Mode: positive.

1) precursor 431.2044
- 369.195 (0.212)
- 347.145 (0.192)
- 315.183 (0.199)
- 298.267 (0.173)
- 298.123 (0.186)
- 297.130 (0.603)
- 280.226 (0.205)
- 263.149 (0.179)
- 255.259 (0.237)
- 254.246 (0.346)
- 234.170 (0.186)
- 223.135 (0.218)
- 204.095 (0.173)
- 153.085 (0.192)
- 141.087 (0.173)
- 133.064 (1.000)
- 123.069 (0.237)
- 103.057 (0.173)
The ion is C24H31O7+. A better scan would help confirm this. Much of the strong signal is not assigned to this ion. It comes off at 306 s.

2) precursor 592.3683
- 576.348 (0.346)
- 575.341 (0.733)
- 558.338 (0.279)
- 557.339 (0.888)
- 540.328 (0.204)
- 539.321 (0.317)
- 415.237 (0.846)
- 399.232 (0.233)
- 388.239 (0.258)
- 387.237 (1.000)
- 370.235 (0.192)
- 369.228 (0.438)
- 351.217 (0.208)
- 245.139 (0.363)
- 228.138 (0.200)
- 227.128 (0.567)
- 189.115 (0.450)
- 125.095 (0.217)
The ion is C29H54NO11+. A better scan would help confirm this. (p = 0.94). It comes off at 308 s.
Peak assignments: 125.095 C8H13O+; 227.128 C12H19O4+; 228.138 C15H18NO+; 245.139 C12H21O5+; 369.228 C20H33O6+; 387.237 C20H35O7+; 415.237 C21H35O8+; 539.321 C29H47O9+; 557.339 C29H49O10+; 575.341 C29H51O11+

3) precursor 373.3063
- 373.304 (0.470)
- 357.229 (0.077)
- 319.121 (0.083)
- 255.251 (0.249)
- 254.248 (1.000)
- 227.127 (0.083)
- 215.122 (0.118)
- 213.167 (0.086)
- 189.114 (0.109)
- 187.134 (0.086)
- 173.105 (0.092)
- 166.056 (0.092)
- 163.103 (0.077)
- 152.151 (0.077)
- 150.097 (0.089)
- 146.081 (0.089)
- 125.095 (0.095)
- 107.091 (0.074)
Likely formula C20H40N2O4 ([M+H]+, ion C20H41N2O4+). (p = 0.75). It comes off at 308 s.
Peak assignments: 125.095 C8H13O+; 146.081 C6H12NO3+; 187.134 C10H19O3+; 189.114 C9H17O4+; 254.248 C16H32NO+; 373.304 C20H41N2O4+ precursor
Candidates for C20H40N2O4 [M+H]+, with the chance of each: CCCCCCCCCCCCCC(=O)NCCN(CCO)CC(=O)O (0.38); CCCCCCCCCCCC(=O)N(CC)CCN(CCO)CC(=O)O (0.05); CCCCCCCCCCCCCC(=O)NCCN(CC(=O)O)C(C)O (0.03); not listed (0.54)

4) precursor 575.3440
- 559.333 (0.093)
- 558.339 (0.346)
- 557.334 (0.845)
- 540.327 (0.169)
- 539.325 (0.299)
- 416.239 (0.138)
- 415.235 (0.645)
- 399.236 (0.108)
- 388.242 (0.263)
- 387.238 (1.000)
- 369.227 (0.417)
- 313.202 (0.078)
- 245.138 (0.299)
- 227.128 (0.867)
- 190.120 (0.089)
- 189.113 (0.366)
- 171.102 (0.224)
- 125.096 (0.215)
Ion formula probably C29H51O11+. It comes off at 308 s.
Peak assignments: 125.096 C8H13O+; 171.102 C9H15O3+; 189.113 C9H17O4+; 227.128 C12H19O4+; 245.138 C12H21O5+; 313.202 C17H29O5+; 369.227 C20H33O6+; 387.238 C20H35O7+; 399.236 C21H35O7+; 415.235 C21H35O8+; 539.325 C29H47O9+; 557.334 C29H49O10+

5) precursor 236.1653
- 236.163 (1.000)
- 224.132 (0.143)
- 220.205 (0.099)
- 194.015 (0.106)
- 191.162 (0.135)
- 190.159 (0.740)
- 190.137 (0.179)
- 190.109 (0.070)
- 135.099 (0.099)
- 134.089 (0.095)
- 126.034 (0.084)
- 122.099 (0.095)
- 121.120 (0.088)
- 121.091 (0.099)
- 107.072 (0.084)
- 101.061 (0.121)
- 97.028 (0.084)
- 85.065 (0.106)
Ion formula probably C14H22NO2+. (p = 0.66). It comes off at 309 s.
Peak assignments: 85.065 C5H9O+; 97.028 C5H5O2+; 101.061 C5H9O2+; 190.159 C13H20N+; 236.163 C14H22NO2+ precursor

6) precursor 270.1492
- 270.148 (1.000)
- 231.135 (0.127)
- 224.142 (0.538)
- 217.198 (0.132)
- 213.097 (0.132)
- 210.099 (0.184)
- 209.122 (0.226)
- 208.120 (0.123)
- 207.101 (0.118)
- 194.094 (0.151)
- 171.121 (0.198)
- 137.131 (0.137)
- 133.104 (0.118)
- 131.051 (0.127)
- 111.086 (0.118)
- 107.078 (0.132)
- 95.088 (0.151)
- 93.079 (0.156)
Likely formula C17H19NO2 ([M+H]+, ion C17H20NO2+). It comes off at 311 s.

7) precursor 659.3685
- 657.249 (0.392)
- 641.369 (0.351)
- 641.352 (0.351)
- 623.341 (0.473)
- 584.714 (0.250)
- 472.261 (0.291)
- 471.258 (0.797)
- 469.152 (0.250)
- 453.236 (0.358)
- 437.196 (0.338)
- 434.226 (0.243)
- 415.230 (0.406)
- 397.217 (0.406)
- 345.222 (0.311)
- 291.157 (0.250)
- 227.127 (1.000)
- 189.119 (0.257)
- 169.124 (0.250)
Ion formula probably C33H55O13+. A better scan would help confirm this. (p = 0.65). It comes off at 312 s.
Peak assignments: 169.124 C10H17O2+; 227.127 C12H19O4+; 291.157 C17H23O4+; 345.222 C25H29O+; 415.230 C21H35O8+; 453.236 C20H37O11+; 471.258 C24H39O9+; 623.341 C33H51O11+; 641.352 C33H53O12+

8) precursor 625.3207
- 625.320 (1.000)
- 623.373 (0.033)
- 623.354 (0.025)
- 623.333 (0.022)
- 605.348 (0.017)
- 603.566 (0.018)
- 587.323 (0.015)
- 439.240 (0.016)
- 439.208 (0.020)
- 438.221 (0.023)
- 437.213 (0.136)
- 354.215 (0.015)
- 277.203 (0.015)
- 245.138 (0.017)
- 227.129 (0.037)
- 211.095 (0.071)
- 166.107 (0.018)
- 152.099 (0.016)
Ion formula probably C30H50NaO12+. It comes off at 313 s.
Peak assignments: 227.129 C12H19O4+; 277.203 C14H29O5+; 625.320 C30H50NaO12+ precursor

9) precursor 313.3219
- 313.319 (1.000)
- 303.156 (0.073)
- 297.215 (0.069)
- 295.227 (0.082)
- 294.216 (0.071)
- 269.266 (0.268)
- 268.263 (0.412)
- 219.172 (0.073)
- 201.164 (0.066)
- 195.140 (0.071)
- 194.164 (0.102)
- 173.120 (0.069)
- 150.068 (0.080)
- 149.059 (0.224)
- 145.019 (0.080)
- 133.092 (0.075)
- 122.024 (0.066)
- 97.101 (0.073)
Ion formula probably C19H41N2O+. A better scan would help confirm this. It comes off at 318 s.

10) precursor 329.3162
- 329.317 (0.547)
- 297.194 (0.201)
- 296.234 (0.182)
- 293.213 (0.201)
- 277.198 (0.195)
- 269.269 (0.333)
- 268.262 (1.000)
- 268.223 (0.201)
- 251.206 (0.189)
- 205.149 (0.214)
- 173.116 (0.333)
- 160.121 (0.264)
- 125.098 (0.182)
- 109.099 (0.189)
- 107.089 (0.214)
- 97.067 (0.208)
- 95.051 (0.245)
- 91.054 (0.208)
The ion is C19H41N2O2+. A better scan would help confirm this. Much of the strong signal is not assigned to this ion. It comes off at 318 s.

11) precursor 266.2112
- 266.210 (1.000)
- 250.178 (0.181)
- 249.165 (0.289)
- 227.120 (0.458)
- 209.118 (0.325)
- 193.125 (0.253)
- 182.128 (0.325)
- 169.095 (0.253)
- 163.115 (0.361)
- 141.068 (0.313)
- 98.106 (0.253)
Ion formula probably C14H29NNaO2+. This ion alone may not settle the call. It comes off at 320 s.

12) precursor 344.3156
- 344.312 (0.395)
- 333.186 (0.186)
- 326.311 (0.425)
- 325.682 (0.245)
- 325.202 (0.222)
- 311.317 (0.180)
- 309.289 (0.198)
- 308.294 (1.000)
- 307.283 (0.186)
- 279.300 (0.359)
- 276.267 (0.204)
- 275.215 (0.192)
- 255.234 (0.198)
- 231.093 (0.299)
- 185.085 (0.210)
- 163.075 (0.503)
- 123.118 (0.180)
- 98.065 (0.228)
Ion formula probably C20H42NO3+. Much of the strong signal is not assigned to this ion. It comes off at 321 s.

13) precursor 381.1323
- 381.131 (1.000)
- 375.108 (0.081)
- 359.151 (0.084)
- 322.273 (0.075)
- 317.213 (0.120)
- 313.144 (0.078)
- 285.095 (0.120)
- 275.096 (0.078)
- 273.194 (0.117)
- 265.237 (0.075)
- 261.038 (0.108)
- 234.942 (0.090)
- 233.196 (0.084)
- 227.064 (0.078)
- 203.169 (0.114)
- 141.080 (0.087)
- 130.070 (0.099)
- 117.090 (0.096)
Ion formula probably C20H22NaO6+. This ion alone may not settle the call. It comes off at 326 s.

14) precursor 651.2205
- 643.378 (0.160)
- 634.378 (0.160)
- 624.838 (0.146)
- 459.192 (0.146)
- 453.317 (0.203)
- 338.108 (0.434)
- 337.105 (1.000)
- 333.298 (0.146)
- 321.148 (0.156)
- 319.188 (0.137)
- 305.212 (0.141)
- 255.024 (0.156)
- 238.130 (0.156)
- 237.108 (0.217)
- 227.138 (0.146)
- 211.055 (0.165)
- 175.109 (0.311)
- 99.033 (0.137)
[2M+Na]+ of C18H18O5; best candidate, uncertain: Diethylene glycol dibenzoate, O=C(OCCOCCOC(=O)c1ccccc1)c1ccccc1. This ion alone may not settle the call. (p = 0.58). It comes off at 327 s.
Peak assignments: 175.109 C10H16NaO+; 227.138 C14H20NaO+; 237.108 C11H18NaO4+

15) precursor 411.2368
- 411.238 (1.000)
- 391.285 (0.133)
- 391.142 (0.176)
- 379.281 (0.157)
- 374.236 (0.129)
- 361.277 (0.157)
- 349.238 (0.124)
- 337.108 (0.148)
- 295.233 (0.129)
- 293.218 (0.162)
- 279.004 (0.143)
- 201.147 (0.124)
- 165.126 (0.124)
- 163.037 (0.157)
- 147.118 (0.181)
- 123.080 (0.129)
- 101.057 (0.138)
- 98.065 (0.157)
The ion is C20H36NaO7+. This ion alone may not settle the call. Much of the strong signal is not assigned to this ion. It comes off at 328 s.

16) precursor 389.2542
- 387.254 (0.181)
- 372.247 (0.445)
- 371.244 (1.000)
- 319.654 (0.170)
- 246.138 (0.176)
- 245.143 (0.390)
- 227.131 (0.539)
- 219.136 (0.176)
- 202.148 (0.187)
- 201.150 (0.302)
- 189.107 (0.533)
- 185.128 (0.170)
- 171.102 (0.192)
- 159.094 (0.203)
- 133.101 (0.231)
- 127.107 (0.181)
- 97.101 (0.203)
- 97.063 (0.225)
The ion is C20H37O7+. A better scan would help confirm this. It comes off at 332 s.

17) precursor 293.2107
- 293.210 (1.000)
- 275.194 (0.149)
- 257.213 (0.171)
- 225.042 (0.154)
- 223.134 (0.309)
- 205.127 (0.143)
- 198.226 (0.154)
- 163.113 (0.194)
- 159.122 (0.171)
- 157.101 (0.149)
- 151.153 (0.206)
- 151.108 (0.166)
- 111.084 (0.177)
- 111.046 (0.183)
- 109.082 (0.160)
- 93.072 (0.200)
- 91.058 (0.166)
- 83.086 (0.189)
Ion formula probably C18H29O3+. Much of the strong signal is not assigned to this ion. It comes off at 336 s.

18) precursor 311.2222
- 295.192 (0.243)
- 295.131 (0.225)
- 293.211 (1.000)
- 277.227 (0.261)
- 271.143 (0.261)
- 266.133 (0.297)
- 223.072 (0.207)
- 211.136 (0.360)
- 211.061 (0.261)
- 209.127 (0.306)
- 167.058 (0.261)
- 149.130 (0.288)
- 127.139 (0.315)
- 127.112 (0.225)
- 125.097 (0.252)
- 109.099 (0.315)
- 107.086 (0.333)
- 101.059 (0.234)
Ion formula probably C18H31O4+. Much of the strong signal is not assigned to this ion. It comes off at 339 s.

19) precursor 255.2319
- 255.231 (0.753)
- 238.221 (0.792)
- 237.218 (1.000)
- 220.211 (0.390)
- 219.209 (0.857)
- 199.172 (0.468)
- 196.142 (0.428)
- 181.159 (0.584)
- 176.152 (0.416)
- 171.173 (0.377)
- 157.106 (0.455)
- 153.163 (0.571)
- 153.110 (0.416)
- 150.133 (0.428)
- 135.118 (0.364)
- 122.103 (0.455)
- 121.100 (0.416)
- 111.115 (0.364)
Ion formula probably C16H31O2+. It comes off at 343 s.

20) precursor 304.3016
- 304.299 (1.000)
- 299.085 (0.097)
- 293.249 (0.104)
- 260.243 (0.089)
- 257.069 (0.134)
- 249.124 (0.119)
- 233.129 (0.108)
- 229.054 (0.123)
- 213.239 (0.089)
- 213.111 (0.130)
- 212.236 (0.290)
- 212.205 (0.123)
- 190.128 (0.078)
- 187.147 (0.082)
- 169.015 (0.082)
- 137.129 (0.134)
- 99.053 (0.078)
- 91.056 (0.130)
Ion formula probably C21H38N+. A better scan would help confirm this. It comes off at 343 s.

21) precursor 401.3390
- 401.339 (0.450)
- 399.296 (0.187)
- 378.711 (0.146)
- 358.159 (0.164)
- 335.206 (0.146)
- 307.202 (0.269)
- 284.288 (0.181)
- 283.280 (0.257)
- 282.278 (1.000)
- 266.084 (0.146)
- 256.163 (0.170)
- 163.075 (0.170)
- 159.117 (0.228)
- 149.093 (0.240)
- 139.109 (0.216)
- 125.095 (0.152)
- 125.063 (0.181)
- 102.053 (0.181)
The ion is C22H45N2O4+. A better scan would help confirm this. Much of the strong signal is not assigned to this ion. It comes off at 344 s.

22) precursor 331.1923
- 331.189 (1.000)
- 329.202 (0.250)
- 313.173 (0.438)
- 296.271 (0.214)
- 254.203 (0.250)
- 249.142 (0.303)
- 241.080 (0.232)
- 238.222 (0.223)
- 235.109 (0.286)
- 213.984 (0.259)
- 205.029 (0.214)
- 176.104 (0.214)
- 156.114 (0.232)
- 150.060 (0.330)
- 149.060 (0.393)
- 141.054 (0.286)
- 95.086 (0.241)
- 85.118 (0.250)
Ion formula probably C20H27O4+. A better scan would help confirm this. Much of the strong signal is not assigned to this ion. It comes off at 348 s.

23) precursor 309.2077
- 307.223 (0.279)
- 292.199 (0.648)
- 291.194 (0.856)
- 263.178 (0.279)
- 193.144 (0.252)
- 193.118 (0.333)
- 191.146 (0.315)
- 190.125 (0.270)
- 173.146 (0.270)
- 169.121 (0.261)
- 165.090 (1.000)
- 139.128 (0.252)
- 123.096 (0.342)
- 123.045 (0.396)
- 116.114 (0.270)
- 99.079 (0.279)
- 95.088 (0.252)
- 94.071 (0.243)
The ion is C18H29O4+. A better scan would help confirm this. Much of the strong signal is not assigned to this ion. It comes off at 348 s.

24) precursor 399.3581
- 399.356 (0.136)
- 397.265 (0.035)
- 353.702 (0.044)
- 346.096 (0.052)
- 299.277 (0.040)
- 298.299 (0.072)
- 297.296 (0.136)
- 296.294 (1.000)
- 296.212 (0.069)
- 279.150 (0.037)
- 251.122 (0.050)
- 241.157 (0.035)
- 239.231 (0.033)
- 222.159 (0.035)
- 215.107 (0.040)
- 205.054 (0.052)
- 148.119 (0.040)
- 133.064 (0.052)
Likely formula C23H46N2O3 ([M+H]+, ion C23H47N2O3+). (p = 0.73). It comes off at 353 s.
Peak assignments: 133.064 C9H9O+; 296.294 C19H38NO+; 399.356 C23H47N2O3+ precursor
Candidates for C23H46N2O3 [M+H]+, with the chance of each: pendecamaine, CCCCCCCCCCCCCCCC(=O)NCCC[N+](C)(C)CC(=O)[O-] (0.49); not listed (0.51)

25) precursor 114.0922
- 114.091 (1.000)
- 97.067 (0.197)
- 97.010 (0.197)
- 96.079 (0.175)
Ion formula probably C6H12NO+. It comes off at 353 s.

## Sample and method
Species: Homo sapiens
Acquired on: maXis
Run details: clinical group: healthy; method: reverse phase C18, positive ESI, Maxis Impact II; time: Week 11; material: skin swab, upper back
Title: Lululemon clothes study
